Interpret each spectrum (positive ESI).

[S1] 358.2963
81.070:27[C6H9+] 93.070:23[C7H9+] 95.086:48[C7H11+] 99.044:20[C5H7O2+] 105.034:30[C7H5O+] 109.101:24[C8H13+] 119.086:20[C9H11+] 121.101:20[C9H13+] 125.096:29[C8H13O+] 135.117:26[C10H15+] 147.117:22[C11H15+] 149.060:100[C9H9O2+] 149.133:22[C11H17+] 161.132:20[C12H17+] 177.164:27[C13H21+] 193.050:68 277.217:28[C18H29O2+ (loss of C2H11NO2)] 341.173:27
Annotation: Ion formula probably C20H40NO4+. Another ion of the same compound would help confirm this. Estimated probability 0.57. It comes off at 261 s.

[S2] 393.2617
81.070:9[C6H9+] 93.070:7[C7H9+] 95.086:8[C7H11+] 107.086:6[C8H11+] 109.101:6[C8H13+] 113.060:20[C6H9O2+] 121.101:5[C9H13+] 125.096:6[C8H13O+] 135.117:7[C10H15+] 147.117:6[C11H15+] 149.024:7 150.027:5 215.180:5[C16H23+] 265.141:5[C13H22NaO4+] 333.240:15[C19H34NaO3+ (loss of C2H4O2)] 357.279:20 358.283:13 393.261:100[C21H38NaO5+ (precursor)]
Annotation: C21H38NaO5+; most likely C21H38O5 as [M+Na]+. No structure assigned. This scan alone may not settle the call. Estimated probability 0.87. It comes off at 259 s.

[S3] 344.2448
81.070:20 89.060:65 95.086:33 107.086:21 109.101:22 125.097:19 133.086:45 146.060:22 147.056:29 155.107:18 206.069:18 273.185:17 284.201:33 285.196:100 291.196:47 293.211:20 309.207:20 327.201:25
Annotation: Precursor loses H2O + NH3 to 309.207. Small ions: 155.107 C9H15O2+, 133.086 C6H13O3+, 125.097 C8H13O+, 109.101 C8H13+, 107.086 C8H11+, 95.086 C7H11+, 89.060 C4H9O2+, 81.070 C6H9+. Possible markers: 133.086 (polyethylene glycol unit), 89.060 (polyethylene glycol unit). It comes off at 263 s.

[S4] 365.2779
81.070:11[C6H9+] 83.086:8[C6H11+] 95.086:11[C7H11+] 99.044:14[C5H7O2+] 107.086:9[C8H11+] 109.101:11[C8H13+] 126.053:59[C4H9NNaO2+] 149.096:8[C10H13O+] 165.091:8[C10H13O2+] 180.990:20 197.154:8[C12H21O2+] 240.232:30[C15H30NO+] 261.160:14 262.214:54[C15H29NNaO+] 307.272:53[C17H36N2NaO+ (loss of C2H2O2)] 308.276:12 349.199:7 365.278:100[C19H38N2NaO3+ (precursor)]
Annotation: [M+Na]+ of C19H38N2O3; probably Lauramidopropyl betaine, CCCCCCCCCCCC(=O)NCCC[N+](C)(C)CC(=O)[O-] or a near isomer. Estimated probability 0.80. It comes off at 255 s.
Candidates for C19H38N2O3 [M+Na]+, with the chance of each: Lauramidopropyl betaine, CCCCCCCCCCCC(=O)NCCC[N+](C)(C)CC(=O)[O-] 0.80; something else 0.20

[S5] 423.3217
81.070:41[C6H9+] 93.070:28[C7H9+] 95.086:35[C7H11+] 114.092:100[C6H12NO+] 115.087:40[C5H11N2O+] 131.086:28[C10H11+] 131.118:90[C6H15N2O+] 145.101:29[C11H13+] 157.097:49[C7H13N2O2+] 229.195:26[C17H25+] 245.154:23 257.190:60 353.248:86 371.258:82 387.300:24[C24H39N2O2+ (loss of 2 H2O)] 389.268:27 405.311:69[C24H41N2O3+ (loss of H2O)] 406.315:24
Annotation: Ion formula probably C24H43N2O4+. This scan alone may not settle the call. Estimated probability 0.75. It comes off at 252 s.

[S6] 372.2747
81.070:38[C6H9+] 89.060:25 93.070:25[C7H9+] 95.086:28[C7H11+] 105.070:16[C8H9+] 107.086:69[C8H11+] 109.101:16[C8H13+] 115.087:30 119.086:21[C9H11+] 121.101:24[C9H13+] 125.097:18[C8H13O+] 135.117:18[C10H15+] 147.117:26[C11H15+] 149.097:17[C10H13O+] 159.117:35[C12H15+] 161.133:21[C12H17+] 167.107:100[C10H15O2+] 355.263:43
Annotation: C20H38NO5+; most likely C20H34O5 as [M+NH4]+. No structure assigned. Estimated probability 0.72. It comes off at 263 s.

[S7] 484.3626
81.070:18[C6H9+] 89.060:22 93.070:15[C7H9+] 95.086:21[C7H11+] 99.044:19[C5H7O2+] 101.060:55[C5H9O2+] 107.086:22[C8H11+] 109.101:16[C8H13+] 125.096:12[C8H13O+] 133.086:14 133.102:13[C10H13+] 135.117:11[C10H15+] 145.102:16[C11H13+] 159.117:14[C12H15+] 161.133:14[C12H17+] 413.305:100[C27H41O3+ (loss of H9NO3)] 414.309:29 431.316:33[C27H43O4+ (loss of 2 H2O + NH3)]
Annotation: [M+NH4]+ of C27H46O6; probably CC(CCCC(CO)C(=O)O)C1CCC2C3C(O)CC4CC(O)CCC4(C)C3CC(O)C12C or a near isomer. Estimated probability 0.76. It comes off at 260 s.
Candidates for C27H46O6 [M+NH4]+, with the chance of each: CC(CCC(=O)OCCCO)C1CCC2C3C(O)CC4CC(O)CCC4(C)C3CC(O)C12C 0.11; CC(CCCC(CO)C(=O)O)C1CCC2C3C(O)CC4CC(O)CCC4(C)C3CC(O)C12C 0.03; CC(CCC(O)C(C)C(=O)O)C1CCC2C3C(O)CC4CC(O)CCC4(C)C3CC(O)C12C 0.03; something else 0.83

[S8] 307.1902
67.055:35[C5H7+] 81.070:32[C6H9+] 93.070:25[C7H9+] 95.086:32[C7H11+] 97.065:23[C6H9O+] 99.044:24[C5H7O2+] 107.086:48[C8H11+] 109.101:35[C8H13+] 121.101:22[C9H13+] 123.081:21[C8H11O+] 125.096:28[C8H13O+] 135.081:22[C9H11O+] 163.075:58[C10H11O2+] 205.123:68[C13H17O2+] 271.169:21[C18H23O2+ (loss of 2 H2O)] 289.180:100[C18H25O3+ (loss of H2O)] 291.196:28 307.189:46[C18H27O4+ (precursor)]
Annotation: A weak lead: FA 18:5;O2, C18H26O4, [M+H]+. Estimated probability 0.66. It comes off at 264 s.

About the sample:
Organism or sample type: Homo sapiens
Mass spectrometer: Q Exactive
Study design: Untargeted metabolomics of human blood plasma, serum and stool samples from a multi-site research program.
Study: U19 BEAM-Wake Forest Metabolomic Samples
Tags: Serum, Plasma, Fecal
